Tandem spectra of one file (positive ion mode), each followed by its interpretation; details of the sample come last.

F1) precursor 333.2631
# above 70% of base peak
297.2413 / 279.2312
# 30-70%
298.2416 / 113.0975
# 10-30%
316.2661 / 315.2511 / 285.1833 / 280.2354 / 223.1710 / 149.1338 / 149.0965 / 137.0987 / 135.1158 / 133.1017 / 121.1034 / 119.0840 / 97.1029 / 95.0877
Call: Mass differences fit 2 H2O to 297.2413, 3 H2O to 279.2312. Peaks explained: 297.2413 C18H33O3+, 279.2312 C18H31O2+, 149.0965 C10H13O+, 133.1017 C10H13+. C18H37O5+; most likely C18H36O5 as [M+H]+. No structure assigned. Observed at 5.0 min.

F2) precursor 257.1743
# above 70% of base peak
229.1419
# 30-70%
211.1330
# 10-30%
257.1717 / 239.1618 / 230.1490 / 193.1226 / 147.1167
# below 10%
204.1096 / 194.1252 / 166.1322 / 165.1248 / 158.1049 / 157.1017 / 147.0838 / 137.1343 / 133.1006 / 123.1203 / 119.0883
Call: Mass differences fit C2H6O to 211.1330. Ion formula probably C14H25O4+. This ion alone may not settle the call. Observed at 4.9 min.

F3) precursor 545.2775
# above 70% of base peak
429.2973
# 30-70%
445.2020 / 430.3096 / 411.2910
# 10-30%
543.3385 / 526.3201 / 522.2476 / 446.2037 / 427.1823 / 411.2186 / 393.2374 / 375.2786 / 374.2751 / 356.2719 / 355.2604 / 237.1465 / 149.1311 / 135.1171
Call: Ion formula probably C27H45O9S+. This scan alone may not settle the call. Observed at 4.9 min.

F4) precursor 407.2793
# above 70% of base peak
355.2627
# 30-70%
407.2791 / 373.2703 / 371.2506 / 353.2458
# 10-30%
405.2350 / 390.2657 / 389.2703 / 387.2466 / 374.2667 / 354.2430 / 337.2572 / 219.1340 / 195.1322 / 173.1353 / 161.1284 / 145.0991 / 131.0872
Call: Mass differences fit H2O to 389.2703. Fragments: 389.2703 C24H37O4+, 353.2458 C24H33O2+. The ion is C24H39O5+. Observed at 5.1 min.

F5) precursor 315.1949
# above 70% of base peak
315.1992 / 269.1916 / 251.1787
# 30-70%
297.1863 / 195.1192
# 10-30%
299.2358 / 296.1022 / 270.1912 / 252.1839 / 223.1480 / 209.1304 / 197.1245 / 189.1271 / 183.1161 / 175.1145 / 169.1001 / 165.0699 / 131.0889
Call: Mass differences fit CH2O2 + H2O to 251.1787. Formula candidates: C20H27O3+, score 0.94. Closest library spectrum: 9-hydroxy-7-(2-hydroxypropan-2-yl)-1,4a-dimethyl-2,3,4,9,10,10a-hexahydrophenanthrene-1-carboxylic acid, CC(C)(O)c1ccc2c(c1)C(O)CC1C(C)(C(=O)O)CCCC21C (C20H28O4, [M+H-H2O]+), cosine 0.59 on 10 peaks; too weak to name it. Observed at 4.9 min.

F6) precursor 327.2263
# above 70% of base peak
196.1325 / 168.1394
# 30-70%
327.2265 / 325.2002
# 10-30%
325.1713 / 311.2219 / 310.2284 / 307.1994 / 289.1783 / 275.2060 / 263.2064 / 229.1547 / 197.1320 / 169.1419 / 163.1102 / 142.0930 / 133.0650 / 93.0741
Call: Ion formula probably C17H31N2O4+. This scan alone may not settle the call. Observed at 4.8 min.

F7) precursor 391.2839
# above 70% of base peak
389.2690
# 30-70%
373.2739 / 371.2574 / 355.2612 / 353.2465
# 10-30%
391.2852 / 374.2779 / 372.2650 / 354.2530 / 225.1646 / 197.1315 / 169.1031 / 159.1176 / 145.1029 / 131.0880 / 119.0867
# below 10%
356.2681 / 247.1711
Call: Mass differences fit H2O to 373.2739. Main product ions: 373.2739 C24H37O3+, 159.1176 C12H15+. The ion is C24H39O4+. May be an in-source fragment. Observed at 5.0 min.

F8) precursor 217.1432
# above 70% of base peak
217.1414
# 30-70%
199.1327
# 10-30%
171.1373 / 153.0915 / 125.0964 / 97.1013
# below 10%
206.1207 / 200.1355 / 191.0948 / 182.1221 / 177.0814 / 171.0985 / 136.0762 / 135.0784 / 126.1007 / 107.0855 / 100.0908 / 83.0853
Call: Mass differences fit H2O to 199.1327, CH2O2 to 171.1373. Formula candidates: C11H21O4+, score 0.94. If right, neutral C11H20O4, [M+H]+. If C11H21O4+: peaks explained: 199.1327 C11H19O3+, 171.1373 C10H19O2+, 125.0964 C8H13O+, 97.1013 C7H13+. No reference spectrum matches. Observed at 5.0 min.

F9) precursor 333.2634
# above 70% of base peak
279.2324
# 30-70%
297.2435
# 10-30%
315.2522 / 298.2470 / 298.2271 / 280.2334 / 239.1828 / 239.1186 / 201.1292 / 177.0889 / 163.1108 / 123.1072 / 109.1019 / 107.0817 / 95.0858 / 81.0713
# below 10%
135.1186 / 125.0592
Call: Mass differences fit H2O to 315.2522, 2 H2O to 297.2435, 3 H2O to 279.2324. C18H37O5+; most likely C18H36O5 as [M+H]+. No structure assigned. Likely class: Fatty Acyls. Observed at 5.0 min.

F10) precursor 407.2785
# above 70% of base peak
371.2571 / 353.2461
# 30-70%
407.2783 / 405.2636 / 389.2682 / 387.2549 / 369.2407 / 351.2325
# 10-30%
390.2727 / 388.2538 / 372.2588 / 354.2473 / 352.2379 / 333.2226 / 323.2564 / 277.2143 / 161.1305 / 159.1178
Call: Mass differences fit H2O to 389.2682, 2 H2O to 371.2571, 3 H2O to 353.2461. The ion is C24H39O5+. Observed at 5.0 min.

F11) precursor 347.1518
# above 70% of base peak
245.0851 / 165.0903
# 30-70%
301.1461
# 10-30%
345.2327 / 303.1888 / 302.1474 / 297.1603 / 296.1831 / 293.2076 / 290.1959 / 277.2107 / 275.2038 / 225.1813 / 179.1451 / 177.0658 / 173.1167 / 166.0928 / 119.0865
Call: Mass differences fit CH2O2 to 301.1461. C16H27O6S+; most likely C16H26O6S as [M+H]+. No structure assigned. This scan alone may not settle the call. Observed at 5.0 min.

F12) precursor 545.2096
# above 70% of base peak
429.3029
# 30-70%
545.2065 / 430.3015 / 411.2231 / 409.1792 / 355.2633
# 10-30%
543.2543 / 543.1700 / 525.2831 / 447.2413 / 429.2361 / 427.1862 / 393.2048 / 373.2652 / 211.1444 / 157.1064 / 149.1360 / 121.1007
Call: Small ions: 121.1007 C9H13+. No confident formula. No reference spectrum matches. Observed at 4.8 min.

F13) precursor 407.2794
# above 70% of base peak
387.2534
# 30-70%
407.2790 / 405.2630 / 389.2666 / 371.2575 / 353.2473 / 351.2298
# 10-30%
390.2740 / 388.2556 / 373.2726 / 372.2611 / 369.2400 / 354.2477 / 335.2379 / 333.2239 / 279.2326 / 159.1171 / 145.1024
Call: Mass differences fit 2 H2O to 371.2575, 3 H2O to 353.2473. The ion is C24H39O5+. This scan alone may not settle the call. Observed at 4.9 min.

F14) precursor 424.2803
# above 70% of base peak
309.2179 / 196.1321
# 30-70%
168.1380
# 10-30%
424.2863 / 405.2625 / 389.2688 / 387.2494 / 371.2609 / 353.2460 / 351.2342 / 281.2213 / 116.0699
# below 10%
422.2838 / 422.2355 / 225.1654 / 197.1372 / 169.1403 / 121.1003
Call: C22H38N3O5+; most likely C22H37N3O5 as [M+H]+. No structure assigned. This scan alone may not settle the call. Observed at 4.9 min.

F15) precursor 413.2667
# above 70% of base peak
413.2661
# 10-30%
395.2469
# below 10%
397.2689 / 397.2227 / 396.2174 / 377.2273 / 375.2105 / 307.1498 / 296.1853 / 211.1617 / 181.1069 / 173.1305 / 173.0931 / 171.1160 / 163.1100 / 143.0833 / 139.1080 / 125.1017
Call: Ion formula probably C24H38NaO4+. This scan alone may not settle the call. Observed at 4.8 min.

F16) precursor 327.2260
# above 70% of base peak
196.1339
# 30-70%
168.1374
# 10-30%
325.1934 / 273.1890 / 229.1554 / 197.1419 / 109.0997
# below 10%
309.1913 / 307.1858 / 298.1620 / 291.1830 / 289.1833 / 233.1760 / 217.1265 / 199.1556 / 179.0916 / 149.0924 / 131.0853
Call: Ion formula probably C17H31N2O4+. This scan alone may not settle the call. Observed at 4.8 min.

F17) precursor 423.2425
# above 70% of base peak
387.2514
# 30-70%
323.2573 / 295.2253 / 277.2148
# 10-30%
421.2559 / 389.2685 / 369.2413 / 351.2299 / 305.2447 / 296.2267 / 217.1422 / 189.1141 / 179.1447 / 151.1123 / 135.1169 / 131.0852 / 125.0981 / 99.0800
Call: Small ions: 151.1123 C10H15O+, 135.1169 C10H15+, 131.0852 C10H11+. No confident formula. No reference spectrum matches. Observed at 5.0 min.

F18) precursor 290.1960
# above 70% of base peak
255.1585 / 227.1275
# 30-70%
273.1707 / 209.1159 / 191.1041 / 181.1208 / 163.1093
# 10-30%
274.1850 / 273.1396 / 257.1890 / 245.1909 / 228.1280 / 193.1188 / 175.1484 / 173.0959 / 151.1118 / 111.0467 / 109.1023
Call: Mass differences fit NH3 to 273.1707, H2O + NH3 to 255.1585. Peaks explained: 273.1707 C14H25O5+, 255.1585 C14H23O4+, 227.1275 C12H19O4+, 175.1484 C13H19+, 173.0959 C12H13O+, 151.1118 C10H15O+. The ion is C14H28NO5+. Observed at 5.0 min.

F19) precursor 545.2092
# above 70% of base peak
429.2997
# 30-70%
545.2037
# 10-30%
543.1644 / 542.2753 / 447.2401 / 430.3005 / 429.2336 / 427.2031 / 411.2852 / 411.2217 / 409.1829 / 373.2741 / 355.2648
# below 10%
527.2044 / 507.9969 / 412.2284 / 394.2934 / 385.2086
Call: No confident formula. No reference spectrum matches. Observed at 4.8 min.

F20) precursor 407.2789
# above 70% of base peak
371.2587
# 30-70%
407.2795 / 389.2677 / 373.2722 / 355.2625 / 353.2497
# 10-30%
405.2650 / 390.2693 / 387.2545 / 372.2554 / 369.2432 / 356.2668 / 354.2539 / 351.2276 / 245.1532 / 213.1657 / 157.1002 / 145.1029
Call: Mass differences fit H2O to 389.2677, 2 H2O to 371.2587. The ion is C24H39O5+. Observed at 4.8 min.

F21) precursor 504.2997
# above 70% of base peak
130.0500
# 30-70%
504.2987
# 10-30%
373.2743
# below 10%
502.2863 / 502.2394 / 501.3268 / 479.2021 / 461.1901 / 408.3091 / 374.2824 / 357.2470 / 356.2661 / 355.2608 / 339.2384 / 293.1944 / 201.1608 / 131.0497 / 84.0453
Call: Ion formula probably C25H46NO7S+. Likely class: Carboxylic acids and derivatives. Observed at 5.0 min.
Chance of each structure for C25H45NO7S [M+H]+: CCCCCCCCOC(=O)CC(SCC(NC(C)=O)C(=O)O)C(=O)OCCCCCCCC (in silico): 0.05; CCCCC(CC)COC(=O)CC(SCC(NC(C)=O)C(=O)O)C(=O)OCC(CC)CCCC (in silico): 0.05; other: 0.90

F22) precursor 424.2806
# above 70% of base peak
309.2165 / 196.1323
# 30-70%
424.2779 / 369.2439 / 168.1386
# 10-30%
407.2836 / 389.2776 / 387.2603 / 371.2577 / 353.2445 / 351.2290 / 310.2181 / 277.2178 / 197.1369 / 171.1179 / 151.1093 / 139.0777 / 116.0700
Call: Fragment formulas: 309.2165 C17H29N2O3+, 196.1323 C11H18NO2+, 168.1386 C10H18NO+. Ion formula probably C22H38N3O5+. Observed at 4.8 min.

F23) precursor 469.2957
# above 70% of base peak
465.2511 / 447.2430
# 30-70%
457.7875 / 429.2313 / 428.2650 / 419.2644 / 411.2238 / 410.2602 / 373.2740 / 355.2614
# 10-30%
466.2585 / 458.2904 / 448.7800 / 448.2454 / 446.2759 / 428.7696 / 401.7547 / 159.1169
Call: Small ions: 159.1169 C12H15+. No confident formula. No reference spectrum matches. Observed at 5.1 min.

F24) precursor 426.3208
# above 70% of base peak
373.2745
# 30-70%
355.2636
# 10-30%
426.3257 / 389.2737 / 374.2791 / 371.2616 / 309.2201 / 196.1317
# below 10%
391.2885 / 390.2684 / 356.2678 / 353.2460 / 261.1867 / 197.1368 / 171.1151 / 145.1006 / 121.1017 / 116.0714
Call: Likely cholic acid, CC(CCC(=O)O)C1CCC2C3C(O)CC4CC(O)CCC4(C)C3CC(O)C12C or a close isomer (C24H40O5, [M+NH4]+). Likely class: Steroids and steroid derivatives. Observed at 4.9 min.
Chance of each structure for C24H40O5 [M+NH4]+: cholic acid, CC(CCC(=O)O)C1CCC2C3C(O)CC4CC(O)CCC4(C)C3CC(O)C12C: 0.14; Muricholic acid, CC(CCC(=O)O)C1CCC2C3C(O)C(O)C4CC(O)CCC4(C)C3CCC12C: 0.06; 1,3,12-Trihydroxycholan-24-oic acid, CC(CCC(=O)O)C1CCC2C3CCC4CC(O)CC(O)C4(C)C3CC(O)C12C: 0.04; other: 0.76

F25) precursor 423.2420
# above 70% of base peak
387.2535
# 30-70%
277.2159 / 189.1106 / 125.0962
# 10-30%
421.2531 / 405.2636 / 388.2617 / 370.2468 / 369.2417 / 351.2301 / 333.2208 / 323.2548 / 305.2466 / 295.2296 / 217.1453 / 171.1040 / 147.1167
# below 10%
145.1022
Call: Small ions: 147.1167 C11H15+, 145.1022 C11H13+, 125.0962 C8H13O+. No confident formula. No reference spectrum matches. Observed at 5.0 min.

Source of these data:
Organism: Mus musculus
Acquired on: maXis
Study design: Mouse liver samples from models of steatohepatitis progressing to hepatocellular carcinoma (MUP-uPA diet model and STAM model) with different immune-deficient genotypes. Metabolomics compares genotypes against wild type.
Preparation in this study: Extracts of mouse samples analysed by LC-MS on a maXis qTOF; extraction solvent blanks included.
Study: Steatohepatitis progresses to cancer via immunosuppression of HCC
